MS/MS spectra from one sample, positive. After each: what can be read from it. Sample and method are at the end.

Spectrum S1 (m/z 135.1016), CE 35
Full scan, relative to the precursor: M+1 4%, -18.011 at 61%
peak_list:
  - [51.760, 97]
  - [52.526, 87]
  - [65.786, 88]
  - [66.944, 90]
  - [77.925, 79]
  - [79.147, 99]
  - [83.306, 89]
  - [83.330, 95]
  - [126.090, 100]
Ion formula probably C6H15O3+. Some main peaks are unassigned, so the spectrum may be mixed. RT 5.1 min.

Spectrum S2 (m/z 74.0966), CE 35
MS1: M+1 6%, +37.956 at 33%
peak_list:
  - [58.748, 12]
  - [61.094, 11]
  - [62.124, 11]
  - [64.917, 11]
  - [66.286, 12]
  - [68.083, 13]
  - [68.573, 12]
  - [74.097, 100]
Ion formula probably C4H12N+. RT 5.1 min.

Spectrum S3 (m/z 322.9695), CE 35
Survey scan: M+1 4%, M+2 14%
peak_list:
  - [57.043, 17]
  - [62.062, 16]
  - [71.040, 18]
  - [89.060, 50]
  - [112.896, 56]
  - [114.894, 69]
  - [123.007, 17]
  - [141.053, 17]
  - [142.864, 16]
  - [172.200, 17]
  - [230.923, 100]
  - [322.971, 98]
Reads as inorganic or metal-containing ion. (p = 0.80). RT 5.1 min.

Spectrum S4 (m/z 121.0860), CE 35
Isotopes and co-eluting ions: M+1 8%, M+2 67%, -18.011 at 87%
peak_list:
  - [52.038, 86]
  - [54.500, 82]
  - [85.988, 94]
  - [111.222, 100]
Ion formula probably C5H13O3+. This scan alone may not settle the call. Some main peaks are unassigned, so the spectrum may be mixed. RT 5.2 min.

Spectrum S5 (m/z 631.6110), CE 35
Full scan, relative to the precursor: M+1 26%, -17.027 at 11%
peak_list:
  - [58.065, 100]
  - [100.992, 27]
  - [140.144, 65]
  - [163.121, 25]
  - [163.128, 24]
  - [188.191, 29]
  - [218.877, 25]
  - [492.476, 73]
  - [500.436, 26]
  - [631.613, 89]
No annotation. RT 5.2 min.

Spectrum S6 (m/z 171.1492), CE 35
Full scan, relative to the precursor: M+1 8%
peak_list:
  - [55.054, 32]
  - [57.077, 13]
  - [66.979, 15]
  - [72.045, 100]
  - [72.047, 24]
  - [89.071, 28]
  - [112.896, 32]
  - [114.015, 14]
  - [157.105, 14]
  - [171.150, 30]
Tentatively 3-Cyclohexyl-1,1-dimethylurea, CN(C)C(=O)NC1CCCCC1 (C9H18N2O, [M+H]+). This scan alone may not settle the call. (p = 0.56). RT 5.2 min.
Assigned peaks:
55.054: C4H7+ (C5H12N2O lost)
72.045: C3H6NO+ (C6H13N lost)
89.071: C3H9N2O+ (C6H10 lost)
171.150: C9H19N2O+ (precursor)
Structure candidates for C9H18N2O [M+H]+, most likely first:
3-Cyclohexyl-1,1-dimethylurea, CN(C)C(=O)NC1CCCCC1: 0.56
N,N,4,4,6-pentamethyl-5,6-dihydro-1,3-oxazin-2-amine, CC1CC(C)(C)N=C(N(C)C)O1: 0.04
something else: 0.40

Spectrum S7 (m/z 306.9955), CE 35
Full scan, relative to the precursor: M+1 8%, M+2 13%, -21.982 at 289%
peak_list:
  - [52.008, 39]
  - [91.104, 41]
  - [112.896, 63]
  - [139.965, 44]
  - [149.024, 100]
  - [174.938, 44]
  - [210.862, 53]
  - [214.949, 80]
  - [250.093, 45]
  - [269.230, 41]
Reads as inorganic or metal-containing ion. This scan alone may not settle the call. (p = 0.78). RT 5.2 min.

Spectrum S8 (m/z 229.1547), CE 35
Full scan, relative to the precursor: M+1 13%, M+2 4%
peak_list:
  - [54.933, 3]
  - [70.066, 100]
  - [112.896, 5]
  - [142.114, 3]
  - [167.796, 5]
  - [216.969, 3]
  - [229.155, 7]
Ion formula probably C11H21N2O3+. (p = 0.52). RT 5.2 min.
Assigned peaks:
70.066: C4H8N+ (C7H13NO3 lost)
229.155: C11H21N2O3+ (precursor)
Structure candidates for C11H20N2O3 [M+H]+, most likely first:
Pro-ile, CCC(C)C(NC(=O)C1CCCN1)C(=O)O: 0.18
something else: 0.82

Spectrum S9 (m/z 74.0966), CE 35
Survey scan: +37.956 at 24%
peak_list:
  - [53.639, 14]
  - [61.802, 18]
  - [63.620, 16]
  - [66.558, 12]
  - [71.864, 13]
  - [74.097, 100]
Ion formula probably C4H12N+. This scan alone may not settle the call. RT 5.2 min.

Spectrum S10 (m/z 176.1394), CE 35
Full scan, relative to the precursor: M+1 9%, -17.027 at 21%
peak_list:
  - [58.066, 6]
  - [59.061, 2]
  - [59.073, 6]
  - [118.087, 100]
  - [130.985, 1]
Ion formula probably C7H18N3O2+. (p = 0.84). RT 5.3 min.
Assigned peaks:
58.066: C3H8N+ (C4H10N2O2 lost)
118.087: C5H12NO2+ (C2H6N2 lost)

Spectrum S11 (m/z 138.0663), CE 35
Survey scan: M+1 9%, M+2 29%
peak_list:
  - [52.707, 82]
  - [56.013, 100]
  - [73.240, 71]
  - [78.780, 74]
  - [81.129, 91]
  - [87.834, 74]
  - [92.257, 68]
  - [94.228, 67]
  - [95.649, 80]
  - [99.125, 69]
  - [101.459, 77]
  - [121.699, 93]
Ion formula C6H8N3O+; adduct and structure open. This scan alone may not settle the call. Some main peaks are unassigned, so the spectrum may be mixed. RT 5.3 min.

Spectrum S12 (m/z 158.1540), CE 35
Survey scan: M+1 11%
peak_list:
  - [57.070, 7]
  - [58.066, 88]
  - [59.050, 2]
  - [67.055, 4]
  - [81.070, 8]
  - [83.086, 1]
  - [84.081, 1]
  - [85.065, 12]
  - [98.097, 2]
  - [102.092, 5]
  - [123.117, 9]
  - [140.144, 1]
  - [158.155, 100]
Likely 2,2,6,6-Tetramethyl-4-piperidinol, CC1(C)CC(O)CC(C)(C)N1 (C9H19NO, [M+H]+). (p = 0.76). RT 5.3 min.
Assigned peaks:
57.070: C4H9+ (C5H11NO lost)
58.066: C3H8N+ (C6H12O lost)
67.055: C5H7+ (C4H13NO lost)
81.070: C6H9+ (C3H11NO lost)
85.065: C5H9O+ (C4H11N lost)
102.092: C5H12NO+ (C4H8 lost)
123.117: C9H15+ (H2O + NH3 lost)
158.155: C9H20NO+ (precursor)
Structure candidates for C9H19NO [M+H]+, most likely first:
2,2,6,6-Tetramethyl-4-piperidinol, CC1(C)CC(O)CC(C)(C)N1: 0.76
something else: 0.24

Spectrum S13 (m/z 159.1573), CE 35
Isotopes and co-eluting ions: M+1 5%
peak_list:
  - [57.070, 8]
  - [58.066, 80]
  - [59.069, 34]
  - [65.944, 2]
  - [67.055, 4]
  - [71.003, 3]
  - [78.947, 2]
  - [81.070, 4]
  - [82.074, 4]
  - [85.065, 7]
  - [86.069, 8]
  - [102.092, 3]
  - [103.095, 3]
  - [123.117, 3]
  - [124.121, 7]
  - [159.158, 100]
Likely 2,2,6,6-Tetramethyl-4-piperidinol, CC1(C)CC(O)CC(C)(C)N1 (C9H19NO, [M+H]+). The selected precursor is its M+1 isotope peak. (p = 0.72). RT 5.3 min.

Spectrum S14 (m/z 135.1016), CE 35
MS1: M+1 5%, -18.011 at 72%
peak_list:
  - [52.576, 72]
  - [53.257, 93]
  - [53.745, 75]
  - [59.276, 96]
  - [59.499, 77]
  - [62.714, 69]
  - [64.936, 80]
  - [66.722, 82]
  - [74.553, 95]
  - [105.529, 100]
Ion formula C6H15O3+; adduct and structure open. This scan alone may not settle the call. Some main peaks are unassigned, so the spectrum may be mixed. RT 5.3 min.

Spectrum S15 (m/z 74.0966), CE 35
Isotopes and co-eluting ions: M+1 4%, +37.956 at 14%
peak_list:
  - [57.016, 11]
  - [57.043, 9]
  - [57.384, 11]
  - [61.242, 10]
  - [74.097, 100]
Ion formula C4H12N+; adduct and structure open. This scan alone may not settle the call. RT 5.3 min.

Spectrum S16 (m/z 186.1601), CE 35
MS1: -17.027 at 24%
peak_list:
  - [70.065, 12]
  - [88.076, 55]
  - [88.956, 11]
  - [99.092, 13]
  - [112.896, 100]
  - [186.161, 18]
Ion formula probably C9H20N3O+. This scan alone may not settle the call. Some main peaks are unassigned, so the spectrum may be mixed. RT 5.3 min.

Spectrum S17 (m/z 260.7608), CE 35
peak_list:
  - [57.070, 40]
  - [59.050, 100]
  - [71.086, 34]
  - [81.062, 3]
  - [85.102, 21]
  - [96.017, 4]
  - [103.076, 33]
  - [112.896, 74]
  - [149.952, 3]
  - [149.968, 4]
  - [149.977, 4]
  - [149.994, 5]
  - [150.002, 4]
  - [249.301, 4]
No confident match or formula. The spectrum may be mixed. RT 5.3 min.

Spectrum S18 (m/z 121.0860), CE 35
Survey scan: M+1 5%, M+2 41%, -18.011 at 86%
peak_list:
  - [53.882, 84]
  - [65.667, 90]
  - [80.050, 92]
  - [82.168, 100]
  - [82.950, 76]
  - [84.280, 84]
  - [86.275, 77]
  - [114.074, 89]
Likely formula C5H12O3 ([M+H]+, ion C5H13O3+). Some main peaks are unassigned, so the spectrum may be mixed. RT 5.3 min.

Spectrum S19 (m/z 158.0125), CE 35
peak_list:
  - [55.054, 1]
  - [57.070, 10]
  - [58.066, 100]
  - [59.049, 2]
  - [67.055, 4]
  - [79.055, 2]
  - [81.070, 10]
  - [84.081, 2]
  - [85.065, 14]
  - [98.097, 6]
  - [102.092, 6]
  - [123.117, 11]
Unassigned. The spectrum may be mixed. RT 5.3 min.

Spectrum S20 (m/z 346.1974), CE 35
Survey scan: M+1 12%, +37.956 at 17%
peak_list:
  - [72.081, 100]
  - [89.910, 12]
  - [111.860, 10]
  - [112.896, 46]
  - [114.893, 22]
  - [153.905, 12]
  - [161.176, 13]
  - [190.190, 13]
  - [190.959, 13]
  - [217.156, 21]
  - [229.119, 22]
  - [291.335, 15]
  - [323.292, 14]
Ion formula C15H28N3O6+; adduct and structure open. This scan alone may not settle the call. Some main peaks are unassigned, so the spectrum may be mixed. RT 5.3 min.

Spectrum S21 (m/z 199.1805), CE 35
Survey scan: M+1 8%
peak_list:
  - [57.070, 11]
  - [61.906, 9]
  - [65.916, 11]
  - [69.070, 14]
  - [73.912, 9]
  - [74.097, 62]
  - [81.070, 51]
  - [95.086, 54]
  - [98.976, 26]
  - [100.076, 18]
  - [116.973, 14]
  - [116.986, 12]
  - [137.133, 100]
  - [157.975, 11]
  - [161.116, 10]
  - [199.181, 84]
Likely formula C11H22N2O ([M+H]+, ion C11H23N2O+). (p = 0.71). RT 5.4 min.
Assigned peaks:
57.070: C4H9+ (C7H14N2O lost)
69.070: C5H9+ (C6H14N2O lost)
74.097: C4H12N+ (C7H11NO lost)
81.070: C6H9+ (C5H14N2O lost)
95.086: C7H11+ (C4H12N2O lost)
100.076: C5H10NO+ (C6H13N lost)
137.133: C10H17+ (CH6N2O lost)
199.181: C11H23N2O+ (precursor)

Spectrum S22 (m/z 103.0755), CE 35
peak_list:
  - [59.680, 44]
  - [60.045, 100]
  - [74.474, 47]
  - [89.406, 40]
Ion formula C5H11O2+; adduct and structure open. This scan alone may not settle the call. Some main peaks are unassigned, so the spectrum may be mixed. RT 5.4 min.

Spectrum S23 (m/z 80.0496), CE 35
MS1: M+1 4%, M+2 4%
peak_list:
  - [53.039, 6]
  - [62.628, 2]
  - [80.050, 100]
Ion formula C5H6N+; adduct and structure open. This scan alone may not settle the call. (p = 0.97). RT 5.4 min.
Assigned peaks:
53.039: C4H5+ (HCN lost)
80.050: C5H6N+ (precursor)

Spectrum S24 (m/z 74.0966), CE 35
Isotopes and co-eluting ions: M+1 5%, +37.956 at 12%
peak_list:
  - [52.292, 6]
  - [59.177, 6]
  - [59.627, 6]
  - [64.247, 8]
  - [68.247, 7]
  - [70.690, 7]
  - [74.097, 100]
Ion formula probably C4H12N+. This scan alone may not settle the call. RT 5.4 min.

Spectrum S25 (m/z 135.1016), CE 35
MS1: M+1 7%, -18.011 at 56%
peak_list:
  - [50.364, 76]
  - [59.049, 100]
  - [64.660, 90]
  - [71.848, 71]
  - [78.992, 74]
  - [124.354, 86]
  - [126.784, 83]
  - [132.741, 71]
Ion formula C6H15O3+; adduct and structure open. This scan alone may not settle the call. Some main peaks are unassigned, so the spectrum may be mixed. RT 5.4 min.

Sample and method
Organism: Vibrio cholerae
Acquired on: Thermo Fusion Orbitrap
Run details: strain: N16961 background; method: hilic pos; material: bacterial cells; factor: mutanat; sample source: Bacterial origin
Data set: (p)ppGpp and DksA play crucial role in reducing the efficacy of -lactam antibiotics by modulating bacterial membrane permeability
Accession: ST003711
